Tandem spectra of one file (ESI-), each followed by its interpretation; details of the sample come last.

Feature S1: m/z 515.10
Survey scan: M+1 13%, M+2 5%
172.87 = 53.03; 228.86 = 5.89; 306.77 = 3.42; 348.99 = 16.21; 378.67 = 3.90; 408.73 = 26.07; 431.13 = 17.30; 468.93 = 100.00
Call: Reads as inorganic or metal-containing ion. (p = 0.65). Observed at 925 s. Collision energy 35.

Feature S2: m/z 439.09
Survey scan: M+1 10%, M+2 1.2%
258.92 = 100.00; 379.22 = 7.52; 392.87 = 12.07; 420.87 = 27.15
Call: Reads as inorganic or metal-containing ion. (p = 0.65). Observed at 935 s. Collision energy 35.

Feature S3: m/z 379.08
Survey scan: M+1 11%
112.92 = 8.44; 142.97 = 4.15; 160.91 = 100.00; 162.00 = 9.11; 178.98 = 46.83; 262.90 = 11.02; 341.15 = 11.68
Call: Reads as inorganic or metal-containing ion. (p = 0.65). Observed at 939 s. Collision energy 35.

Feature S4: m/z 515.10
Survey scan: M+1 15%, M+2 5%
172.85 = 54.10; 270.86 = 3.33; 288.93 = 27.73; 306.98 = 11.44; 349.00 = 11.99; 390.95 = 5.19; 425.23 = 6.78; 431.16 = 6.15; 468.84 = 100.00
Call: Reads as inorganic or metal-containing ion. (p = 0.65). Observed at 974 s. Collision energy 35.

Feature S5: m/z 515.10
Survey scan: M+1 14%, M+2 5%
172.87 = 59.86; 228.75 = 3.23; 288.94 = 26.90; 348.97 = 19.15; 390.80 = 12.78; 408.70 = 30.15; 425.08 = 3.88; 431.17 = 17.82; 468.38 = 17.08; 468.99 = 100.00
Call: Reads as inorganic or metal-containing ion. (p = 0.65). Observed at 975 s. Collision energy 35.

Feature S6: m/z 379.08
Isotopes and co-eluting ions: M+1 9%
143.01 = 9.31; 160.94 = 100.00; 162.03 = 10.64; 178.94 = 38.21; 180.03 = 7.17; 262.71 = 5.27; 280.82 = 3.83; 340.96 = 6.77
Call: Reads as inorganic or metal-containing ion. (p = 0.65). Observed at 987 s. Collision energy 35.

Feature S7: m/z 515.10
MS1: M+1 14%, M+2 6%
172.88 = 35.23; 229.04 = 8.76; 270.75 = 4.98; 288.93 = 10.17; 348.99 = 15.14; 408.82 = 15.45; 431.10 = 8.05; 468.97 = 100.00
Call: Reads as inorganic or metal-containing ion. (p = 0.65). Observed at 1003 s. Collision energy 35.

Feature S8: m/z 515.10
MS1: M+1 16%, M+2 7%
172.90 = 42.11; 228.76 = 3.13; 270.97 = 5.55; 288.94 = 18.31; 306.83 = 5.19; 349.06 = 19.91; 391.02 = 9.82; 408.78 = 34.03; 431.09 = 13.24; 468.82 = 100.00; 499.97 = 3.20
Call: Reads as inorganic or metal-containing ion. (p = 0.65). Observed at 1006 s. Collision energy 35.

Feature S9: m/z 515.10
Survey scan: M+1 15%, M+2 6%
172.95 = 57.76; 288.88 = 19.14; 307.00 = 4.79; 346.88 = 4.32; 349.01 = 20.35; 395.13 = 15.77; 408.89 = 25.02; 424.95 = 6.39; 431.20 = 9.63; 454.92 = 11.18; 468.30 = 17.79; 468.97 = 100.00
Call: Reads as inorganic or metal-containing ion. (p = 0.65). Observed at 1060 s. Collision energy 35.

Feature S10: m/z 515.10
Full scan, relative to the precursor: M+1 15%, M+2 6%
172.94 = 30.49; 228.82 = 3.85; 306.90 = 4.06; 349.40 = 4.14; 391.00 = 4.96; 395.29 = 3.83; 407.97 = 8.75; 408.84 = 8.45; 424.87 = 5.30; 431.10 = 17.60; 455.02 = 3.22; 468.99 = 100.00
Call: Reads as inorganic or metal-containing ion. (p = 0.65). Observed at 1091 s. Collision energy 35.

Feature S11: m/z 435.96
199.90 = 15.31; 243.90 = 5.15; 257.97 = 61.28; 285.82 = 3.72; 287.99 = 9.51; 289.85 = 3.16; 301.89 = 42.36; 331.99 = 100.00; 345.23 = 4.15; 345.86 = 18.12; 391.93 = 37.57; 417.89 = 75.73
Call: Reads as inorganic or metal-containing ion. (p = 0.65). Observed at 1124 s. Collision energy 35.

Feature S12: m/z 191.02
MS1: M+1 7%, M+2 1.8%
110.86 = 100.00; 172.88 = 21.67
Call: Reads as inorganic or metal-containing ion. (p = 0.65). Observed at 1127 s. Collision energy 35.

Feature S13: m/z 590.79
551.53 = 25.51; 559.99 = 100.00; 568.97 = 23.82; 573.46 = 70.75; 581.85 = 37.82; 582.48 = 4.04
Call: Reads as inorganic or metal-containing ion. (p = 0.65). Observed at 1904 s. Collision energy 35.

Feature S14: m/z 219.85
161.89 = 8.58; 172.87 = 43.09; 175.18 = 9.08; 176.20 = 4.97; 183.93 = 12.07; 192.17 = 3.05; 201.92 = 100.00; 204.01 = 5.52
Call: Reads as inorganic or metal-containing ion. (p = 0.65). Observed at 3333 s. Collision energy 35.

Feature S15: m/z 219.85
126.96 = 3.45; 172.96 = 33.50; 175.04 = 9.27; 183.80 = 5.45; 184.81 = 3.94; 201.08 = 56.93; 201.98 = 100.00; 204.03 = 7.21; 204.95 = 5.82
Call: Reads as inorganic or metal-containing ion. (p = 0.65) The spectrum may be mixed. Observed at 3398 s. Collision energy 35.

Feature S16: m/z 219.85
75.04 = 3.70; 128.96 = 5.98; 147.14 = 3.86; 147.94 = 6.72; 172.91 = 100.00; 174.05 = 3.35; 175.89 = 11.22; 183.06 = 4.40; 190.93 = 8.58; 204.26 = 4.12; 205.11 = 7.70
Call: Reads as inorganic or metal-containing ion. (p = 0.65). Observed at 3425 s. Collision energy 35.

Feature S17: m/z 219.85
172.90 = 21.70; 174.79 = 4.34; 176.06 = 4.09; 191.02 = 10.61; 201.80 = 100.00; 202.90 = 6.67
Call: Reads as inorganic or metal-containing ion. (p = 0.65). Observed at 3505 s. Collision energy 35.

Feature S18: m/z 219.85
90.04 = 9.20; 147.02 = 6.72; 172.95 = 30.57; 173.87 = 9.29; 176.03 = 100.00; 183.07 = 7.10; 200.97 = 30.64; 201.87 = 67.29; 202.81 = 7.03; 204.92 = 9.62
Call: Reads as inorganic or metal-containing ion. (p = 0.65). Observed at 3525 s. Collision energy 35.

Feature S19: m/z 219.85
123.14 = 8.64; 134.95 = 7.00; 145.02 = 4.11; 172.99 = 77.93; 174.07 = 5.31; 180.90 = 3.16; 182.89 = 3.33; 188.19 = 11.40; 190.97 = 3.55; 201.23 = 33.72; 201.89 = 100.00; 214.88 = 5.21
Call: Reads as inorganic or metal-containing ion. (p = 0.65). Observed at 3568 s. Collision energy 35.

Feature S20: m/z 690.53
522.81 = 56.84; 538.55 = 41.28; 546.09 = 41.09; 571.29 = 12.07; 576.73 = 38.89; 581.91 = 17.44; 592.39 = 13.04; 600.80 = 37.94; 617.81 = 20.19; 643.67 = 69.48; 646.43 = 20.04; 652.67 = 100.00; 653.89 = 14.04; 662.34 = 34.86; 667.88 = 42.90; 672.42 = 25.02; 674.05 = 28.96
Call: Reads as inorganic or metal-containing ion. (p = 0.65) The spectrum may be mixed. Observed at 3646 s. Collision energy 35.

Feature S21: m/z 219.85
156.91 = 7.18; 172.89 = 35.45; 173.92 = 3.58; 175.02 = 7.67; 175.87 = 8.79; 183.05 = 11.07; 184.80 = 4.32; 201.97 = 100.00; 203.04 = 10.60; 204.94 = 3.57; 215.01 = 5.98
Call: Reads as inorganic or metal-containing ion. (p = 0.65). Observed at 3670 s. Collision energy 35.

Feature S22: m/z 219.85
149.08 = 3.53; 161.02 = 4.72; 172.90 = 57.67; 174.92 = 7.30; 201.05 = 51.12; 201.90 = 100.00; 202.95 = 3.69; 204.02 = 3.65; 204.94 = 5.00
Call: Reads as inorganic or metal-containing ion. (p = 0.65). Observed at 3741 s. Collision energy 35.

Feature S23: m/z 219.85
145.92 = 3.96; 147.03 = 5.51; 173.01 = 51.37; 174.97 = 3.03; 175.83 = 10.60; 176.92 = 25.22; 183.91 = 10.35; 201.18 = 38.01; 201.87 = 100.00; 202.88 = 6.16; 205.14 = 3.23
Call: Reads as inorganic or metal-containing ion. (p = 0.65). Observed at 3770 s. Collision energy 35.

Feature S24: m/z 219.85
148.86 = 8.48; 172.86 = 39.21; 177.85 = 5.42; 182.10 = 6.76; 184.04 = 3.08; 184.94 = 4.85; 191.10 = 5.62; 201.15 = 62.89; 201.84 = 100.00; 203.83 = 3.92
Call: Reads as inorganic or metal-containing ion. (p = 0.65). Observed at 3800 s. Collision energy 35.

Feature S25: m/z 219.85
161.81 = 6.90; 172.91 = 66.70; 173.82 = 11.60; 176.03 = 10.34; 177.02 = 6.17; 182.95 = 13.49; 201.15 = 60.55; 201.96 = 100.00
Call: Reads as inorganic or metal-containing ion. (p = 0.65). Observed at 3869 s. Collision energy 35.

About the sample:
Listed for the study as a whole: food metagenome, blank sample
Instrument: LTQ-FT (Thermo Fisher Scientific)
Sample metadata: organism: food metagenome; food: Yogurt
Dataset: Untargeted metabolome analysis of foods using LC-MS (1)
